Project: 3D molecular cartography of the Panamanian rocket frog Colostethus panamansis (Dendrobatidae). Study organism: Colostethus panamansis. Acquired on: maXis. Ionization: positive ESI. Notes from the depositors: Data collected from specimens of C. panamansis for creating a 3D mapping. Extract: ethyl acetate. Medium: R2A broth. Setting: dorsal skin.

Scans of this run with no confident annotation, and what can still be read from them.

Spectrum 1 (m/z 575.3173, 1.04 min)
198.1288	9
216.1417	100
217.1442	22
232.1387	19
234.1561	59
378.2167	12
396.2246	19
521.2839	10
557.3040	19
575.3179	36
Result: Precursor loses H2O to 557.3040, 3 H2O to 521.2839. Tentative formulas, best first: C31H47N2O6S+ (95% of fragment height). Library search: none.

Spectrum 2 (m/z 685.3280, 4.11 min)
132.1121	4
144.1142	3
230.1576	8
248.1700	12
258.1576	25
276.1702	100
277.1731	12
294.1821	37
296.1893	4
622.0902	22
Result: Formula: undetermined. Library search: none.

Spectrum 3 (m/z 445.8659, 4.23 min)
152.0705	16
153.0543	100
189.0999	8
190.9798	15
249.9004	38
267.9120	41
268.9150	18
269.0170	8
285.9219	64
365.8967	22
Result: Likely inorganic or metal-containing ion. A better scan would help confirm this. Confidence 0.78.

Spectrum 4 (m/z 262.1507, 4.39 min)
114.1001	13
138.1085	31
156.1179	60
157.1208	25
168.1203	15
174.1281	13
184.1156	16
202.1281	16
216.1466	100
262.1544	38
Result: Precursor loses CH2O2 to 216.1466, C2H4O2 to 202.1281. Formula: undetermined. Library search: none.

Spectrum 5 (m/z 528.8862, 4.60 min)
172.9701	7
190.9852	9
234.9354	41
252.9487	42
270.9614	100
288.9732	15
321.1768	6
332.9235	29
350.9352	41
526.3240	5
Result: Likely inorganic or metal-containing ion. Confidence 0.80.

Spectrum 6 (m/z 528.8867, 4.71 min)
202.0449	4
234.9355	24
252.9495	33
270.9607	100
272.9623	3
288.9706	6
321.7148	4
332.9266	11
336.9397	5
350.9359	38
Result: Likely inorganic or metal-containing ion. Confidence 0.80.

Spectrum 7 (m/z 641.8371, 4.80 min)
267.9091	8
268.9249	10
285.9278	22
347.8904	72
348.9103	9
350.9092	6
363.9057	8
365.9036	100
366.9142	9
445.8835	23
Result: Likely inorganic or metal-containing ion. A better scan would help confirm this. Confidence 0.75.

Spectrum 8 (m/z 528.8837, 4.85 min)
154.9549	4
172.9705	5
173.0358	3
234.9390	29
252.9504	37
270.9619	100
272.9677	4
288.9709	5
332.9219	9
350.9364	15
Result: Likely inorganic or metal-containing ion. Confidence 0.80.

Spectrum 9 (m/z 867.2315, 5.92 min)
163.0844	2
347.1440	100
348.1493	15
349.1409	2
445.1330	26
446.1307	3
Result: Ion formula probably C40H44NaO20+. Confidence 0.51.

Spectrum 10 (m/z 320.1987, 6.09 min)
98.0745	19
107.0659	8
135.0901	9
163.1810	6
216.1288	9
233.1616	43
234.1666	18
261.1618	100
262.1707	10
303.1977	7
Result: Tentative formulas, best first: C15H31NO4P+ (72% of fragment height). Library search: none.

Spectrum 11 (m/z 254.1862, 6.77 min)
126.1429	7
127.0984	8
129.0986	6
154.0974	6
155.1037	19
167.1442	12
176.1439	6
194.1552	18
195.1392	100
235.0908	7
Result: Tentative formulas, best first: C13H24N3O2+ (72% of fragment height). The first would be C13H23N3O2 as [M+H]+. If C13H24N3O2+: main product ions: 195.1392 C12H19O2+, 194.1552 C12H20NO+, 176.1439 C12H18N+, 167.1442 C11H19O+, 154.0974 C7H12N3O+. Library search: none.

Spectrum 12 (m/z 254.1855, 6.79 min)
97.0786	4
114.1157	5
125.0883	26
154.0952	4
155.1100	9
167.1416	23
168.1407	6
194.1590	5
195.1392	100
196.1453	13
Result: Tentative formulas, best first: C13H24N3O2+ (44% of fragment height). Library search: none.

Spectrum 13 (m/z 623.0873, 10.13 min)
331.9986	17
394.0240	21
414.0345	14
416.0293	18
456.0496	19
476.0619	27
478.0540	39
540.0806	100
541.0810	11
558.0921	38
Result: Tentative formulas, best first: C18H29N2O18P2+ (100% of fragment height). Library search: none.

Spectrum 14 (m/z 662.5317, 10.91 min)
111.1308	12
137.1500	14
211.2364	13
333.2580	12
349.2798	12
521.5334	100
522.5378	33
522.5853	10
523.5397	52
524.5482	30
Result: Tentative formulas, best first: C40H72NO6+ (64% of fragment height). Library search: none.

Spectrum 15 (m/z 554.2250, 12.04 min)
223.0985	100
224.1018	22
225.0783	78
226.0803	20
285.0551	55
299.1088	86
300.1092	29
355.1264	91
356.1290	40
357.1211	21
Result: Tentative formulas, best first: C26H36NO12+ (100% of fragment height). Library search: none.

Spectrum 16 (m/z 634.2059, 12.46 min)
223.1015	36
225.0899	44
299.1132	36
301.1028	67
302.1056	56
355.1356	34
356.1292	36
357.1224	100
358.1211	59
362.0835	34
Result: Tentative formulas, best first: C37H32NO9+ (100% of fragment height). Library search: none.

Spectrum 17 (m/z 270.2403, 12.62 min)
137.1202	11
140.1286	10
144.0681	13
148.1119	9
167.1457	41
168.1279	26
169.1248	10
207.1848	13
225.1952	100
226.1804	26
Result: Ion formula probably C16H32NO2+. A better scan would help confirm this. Much of the strong signal is not assigned to this ion.

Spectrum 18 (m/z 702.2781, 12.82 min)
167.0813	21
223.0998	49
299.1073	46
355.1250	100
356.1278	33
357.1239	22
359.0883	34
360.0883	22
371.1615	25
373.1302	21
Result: Tentative formulas, best first: C35H44NO14+ (92% of fragment height). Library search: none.

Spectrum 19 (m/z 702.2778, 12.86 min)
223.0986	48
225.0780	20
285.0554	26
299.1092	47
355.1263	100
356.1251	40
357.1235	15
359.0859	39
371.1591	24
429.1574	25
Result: Tentative formulas, best first: C35H44NO14+ (100% of fragment height). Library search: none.

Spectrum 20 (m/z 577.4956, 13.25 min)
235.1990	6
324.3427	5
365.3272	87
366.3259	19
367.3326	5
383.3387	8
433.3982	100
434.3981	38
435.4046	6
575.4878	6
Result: Tentative formulas, best first: C35H65N2O4+ (71% of fragment height). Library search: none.

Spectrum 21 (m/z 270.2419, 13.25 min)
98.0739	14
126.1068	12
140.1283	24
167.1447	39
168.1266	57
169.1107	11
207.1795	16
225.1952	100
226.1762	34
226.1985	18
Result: Ion formula probably C16H32NO2+. A better scan would help confirm this. Much of the strong signal is not assigned to this ion.

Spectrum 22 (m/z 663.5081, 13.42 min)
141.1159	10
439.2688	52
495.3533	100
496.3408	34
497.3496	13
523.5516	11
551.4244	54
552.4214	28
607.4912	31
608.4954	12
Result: Tentative formulas, best first: C35H72N2O7P+ (97% of fragment height). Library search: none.

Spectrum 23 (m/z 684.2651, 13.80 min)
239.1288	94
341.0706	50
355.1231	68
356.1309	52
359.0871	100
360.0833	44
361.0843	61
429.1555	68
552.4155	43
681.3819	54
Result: Tentative formulas, best first: C35H42NO13+ (81% of fragment height). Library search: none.

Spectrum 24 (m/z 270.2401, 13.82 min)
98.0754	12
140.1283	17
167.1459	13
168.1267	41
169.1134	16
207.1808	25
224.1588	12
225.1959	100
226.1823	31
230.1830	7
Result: Ion formula probably C16H32NO2+. A better scan would help confirm this. Much of the strong signal is not assigned to this ion.

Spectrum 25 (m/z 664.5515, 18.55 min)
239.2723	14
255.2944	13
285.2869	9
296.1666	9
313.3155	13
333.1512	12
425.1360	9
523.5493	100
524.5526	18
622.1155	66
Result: Ion formula probably C40H74NO6+. Confidence 0.54.
Fragment ions: m/z 239.2723 C17H35+ | m/z 296.1666 C19H22NO2+ | m/z 523.5493 C35H71O2+

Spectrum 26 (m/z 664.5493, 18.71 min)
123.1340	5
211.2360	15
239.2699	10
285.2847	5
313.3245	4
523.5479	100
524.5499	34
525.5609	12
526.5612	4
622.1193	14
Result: Likely inorganic or metal-containing ion. A better scan would help confirm this. Confidence 0.77.

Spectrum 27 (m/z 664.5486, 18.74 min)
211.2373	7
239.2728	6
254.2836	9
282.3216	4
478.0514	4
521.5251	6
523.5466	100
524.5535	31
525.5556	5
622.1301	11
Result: Likely inorganic or metal-containing ion. A better scan would help confirm this. Confidence 0.78.

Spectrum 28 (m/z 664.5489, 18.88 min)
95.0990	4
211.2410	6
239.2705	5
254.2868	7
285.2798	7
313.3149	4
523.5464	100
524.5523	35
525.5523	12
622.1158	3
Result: Likely inorganic or metal-containing ion. Confidence 0.80.

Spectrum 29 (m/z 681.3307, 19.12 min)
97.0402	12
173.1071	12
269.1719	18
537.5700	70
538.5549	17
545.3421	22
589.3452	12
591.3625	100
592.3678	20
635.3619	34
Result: Small ions: 97.0402 C4H5N2O+. Formula: undetermined. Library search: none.

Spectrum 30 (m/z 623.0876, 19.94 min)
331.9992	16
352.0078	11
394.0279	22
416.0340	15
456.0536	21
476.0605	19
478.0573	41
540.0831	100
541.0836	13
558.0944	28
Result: Tentative formulas, best first: C18H29N2O18P2+ (100% of fragment height). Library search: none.

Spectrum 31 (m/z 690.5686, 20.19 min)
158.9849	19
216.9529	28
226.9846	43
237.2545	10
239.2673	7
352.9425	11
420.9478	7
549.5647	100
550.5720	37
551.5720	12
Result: Likely inorganic or metal-containing ion. Confidence 0.80.

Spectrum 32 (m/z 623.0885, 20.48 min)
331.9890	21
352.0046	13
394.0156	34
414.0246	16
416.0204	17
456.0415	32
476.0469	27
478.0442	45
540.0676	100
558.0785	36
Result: Tentative formulas, best first: C18H29N2O18P2+ (100% of fragment height). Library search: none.

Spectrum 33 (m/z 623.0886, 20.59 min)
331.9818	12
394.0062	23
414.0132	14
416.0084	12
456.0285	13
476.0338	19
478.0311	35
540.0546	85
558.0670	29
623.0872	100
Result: Tentative formulas, best first: C18H29N2O18P2+ (100% of fragment height). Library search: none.
